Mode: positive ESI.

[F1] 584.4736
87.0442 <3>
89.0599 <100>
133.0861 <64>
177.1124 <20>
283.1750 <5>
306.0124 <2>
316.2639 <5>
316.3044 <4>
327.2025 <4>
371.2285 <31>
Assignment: Tentatively CCCCCCCCCCCCCCOCCOCCOCCOCCOCCOCCOCCOCCO or a related isomer (C30H62O9, [M+NH4]+). Observed at 663 s.
Annotated peaks: 89.0599 = C4H9O2+; 133.0861 = C6H13O3+; 177.1124 = C8H17O4+; 283.1750 = C12H27O7+; 316.2639 = C21H34NO+; 371.2285 = C16H35O9+
Possible structures for C30H62O9 [M+NH4]+ (probability): CCCCCCCCCCCCCCOCCOCCOCCOCCOCCOCCOCCOCCO: 0.60; something else: 0.40

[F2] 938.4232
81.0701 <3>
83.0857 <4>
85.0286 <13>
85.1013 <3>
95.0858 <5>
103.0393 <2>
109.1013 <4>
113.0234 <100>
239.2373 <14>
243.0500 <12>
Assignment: Low-mass fragments fit 113.0234 C5H5O3+, 85.0286 C4H5O2+. No formula scored well. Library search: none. Observed at 664 s.

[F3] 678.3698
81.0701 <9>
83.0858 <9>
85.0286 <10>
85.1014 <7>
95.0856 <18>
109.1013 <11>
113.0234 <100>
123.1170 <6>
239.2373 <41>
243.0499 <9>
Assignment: Ion formula probably C32H56NO14+. Observed at 669 s.
Annotated peaks: 81.0701 = C6H9+; 83.0858 = C6H11+; 85.0286 = C4H5O2+; 85.1014 = C6H13+; 95.0856 = C7H11+; 109.1013 = C8H13+; 113.0234 = C5H5O3+; 123.1170 = C9H15+; 239.2373 = C16H31O+; 243.0499 = C10H11O7+

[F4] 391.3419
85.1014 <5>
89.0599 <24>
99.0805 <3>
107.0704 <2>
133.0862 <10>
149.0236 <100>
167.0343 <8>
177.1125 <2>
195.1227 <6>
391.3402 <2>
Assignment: Ion formula C22H47O5+; adduct and structure open. Observed at 669 s.

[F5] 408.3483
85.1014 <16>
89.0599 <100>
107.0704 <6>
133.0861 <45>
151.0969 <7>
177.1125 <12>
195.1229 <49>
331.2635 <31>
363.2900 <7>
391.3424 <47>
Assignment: Ion formula probably C25H46NO3+. Observed at 669 s.
Annotated peaks: 85.1014 = C6H13+; 107.0704 = C4H11O3+; 331.2635 = C22H35O2+; 363.2900 = C23H39O3+

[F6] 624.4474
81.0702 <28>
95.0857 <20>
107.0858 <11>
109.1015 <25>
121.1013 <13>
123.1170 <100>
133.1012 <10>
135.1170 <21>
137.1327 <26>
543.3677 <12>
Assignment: Ion C35H62NO8+, likely [M+NH4]+ of C35H58O8; structure open. Observed at 671 s.
Annotated peaks: 81.0702 = C6H9+; 95.0857 = C7H11+; 107.0858 = C8H11+; 109.1015 = C8H13+; 121.1013 = C9H13+; 123.1170 = C9H15+; 133.1012 = C10H13+; 135.1170 = C10H15+; 137.1327 = C10H17+; 543.3677 = C33H51O6+

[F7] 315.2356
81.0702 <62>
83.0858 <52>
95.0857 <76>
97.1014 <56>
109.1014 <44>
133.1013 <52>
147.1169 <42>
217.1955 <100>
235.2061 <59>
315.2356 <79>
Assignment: Formula candidates: C18H35O2S+, score 0.89. If C18H35O2S+: fragments: 235.2061 C16H27O+, 217.1955 C16H25+, 147.1169 C11H15+, 133.1013 C10H13+, 109.1014 C8H13+, 97.1014 C7H13+, 95.0857 C7H11+, 83.0858 C6H11+, 81.0702 C6H9+. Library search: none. Observed at 672 s.

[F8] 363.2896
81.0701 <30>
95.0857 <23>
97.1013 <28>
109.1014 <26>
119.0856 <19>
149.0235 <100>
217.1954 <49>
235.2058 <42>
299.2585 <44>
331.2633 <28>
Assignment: Ion formula probably C23H39O3+. Observed at 673 s.
Annotated peaks: 81.0701 = C6H9+; 95.0857 = C7H11+; 97.1013 = C7H13+; 109.1014 = C8H13+; 119.0856 = C9H11+; 217.1954 = C16H25+; 235.2058 = C16H27O+; 299.2585 = C18H35O3+; 331.2633 = C22H35O2+

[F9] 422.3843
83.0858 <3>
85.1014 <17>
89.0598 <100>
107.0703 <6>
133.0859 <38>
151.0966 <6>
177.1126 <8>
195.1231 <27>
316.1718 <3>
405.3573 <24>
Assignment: Tentatively 2-[2-[2-(2-pentadecoxyethoxy)ethoxy]ethoxy]ethanol, CCCCCCCCCCCCCCCOCCOCCOCCOCCO or a related isomer (C23H48O5, [M+NH4]+). Observed at 681 s.
Annotated peaks: 85.1014 = C6H13+; 107.0703 = C4H11O3+; 151.0966 = C6H15O4+; 195.1231 = C8H19O5+; 405.3573 = C23H49O5+
Possible structures for C23H48O5 [M+NH4]+ (probability): 2-[2-[2-(2-pentadecoxyethoxy)ethoxy]ethoxy]ethanol, CCCCCCCCCCCCCCCOCCOCCOCCOCCO: 0.51; something else: 0.49

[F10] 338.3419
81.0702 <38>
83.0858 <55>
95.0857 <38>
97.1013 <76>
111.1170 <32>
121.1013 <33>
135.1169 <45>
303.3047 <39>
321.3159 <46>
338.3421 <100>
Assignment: Ion C22H44NO+, likely [M+H]+ of C22H43NO; structure open. Likely class: Fatty Acyls. Observed at 729 s.
Annotated peaks: 81.0702 = C6H9+; 83.0858 = C6H11+; 95.0857 = C7H11+; 97.1013 = C7H13+; 111.1170 = C8H15+; 121.1013 = C9H13+; 135.1169 = C10H15+; 303.3047 = C22H39+; 321.3159 = C22H41O+; 338.3421 = precursor

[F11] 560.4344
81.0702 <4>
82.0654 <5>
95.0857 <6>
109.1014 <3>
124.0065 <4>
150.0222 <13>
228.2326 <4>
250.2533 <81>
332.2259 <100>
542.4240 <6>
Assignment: Tentatively CCCCCCCCCCCCC=CC(O)C(CS(=O)(=O)O)NC(=O)CCCCCCCCCCCCC or a related isomer (C31H61NO5S, [M+H]+). Observed at 781 s.
Annotated peaks: 81.0702 = C6H9+; 82.0654 = C5H8N+; 95.0857 = C7H11+; 124.0065 = C2H6NO3S+; 150.0222 = C4H8NO3S+; 228.2326 = C14H30NO+; 250.2533 = C17H32N+; 332.2259 = C17H34NO3S+; 542.4240 = C31H60NO4S+
Possible structures for C31H61NO5S [M+H]+ (probability): CCCCCCCCCCCCC=CC(O)C(CS(=O)(=O)O)NC(=O)CCCCCCCCCCCCC: 0.64; something else: 0.36

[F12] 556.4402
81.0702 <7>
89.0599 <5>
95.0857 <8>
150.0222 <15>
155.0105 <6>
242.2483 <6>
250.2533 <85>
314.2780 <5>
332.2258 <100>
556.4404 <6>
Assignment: Ion formula probably C32H62NO4S+. Observed at 782 s.
Annotated peaks: 81.0702 = C6H9+; 95.0857 = C7H11+; 150.0222 = C4H8NO3S+; 242.2483 = C15H32NO+; 250.2533 = C17H32N+; 332.2258 = C17H34NO3S+; 556.4404 = precursor

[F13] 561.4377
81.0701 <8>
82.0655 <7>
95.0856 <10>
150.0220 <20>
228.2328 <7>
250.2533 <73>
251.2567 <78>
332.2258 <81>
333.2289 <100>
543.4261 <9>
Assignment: Ion formula C31H62NO5S+; adduct and structure open. What was isolated is the M+1 isotope of that ion. Observed at 782 s.

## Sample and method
Source given for the study: Ocean Environmental Samples
Mass spectrometer: Q Exactive
Setting: ocean, CCE P2107 cruise
Method: Q Exactive
Title: 220420 CCEP2107JA EnvMetabOrbi
Accession: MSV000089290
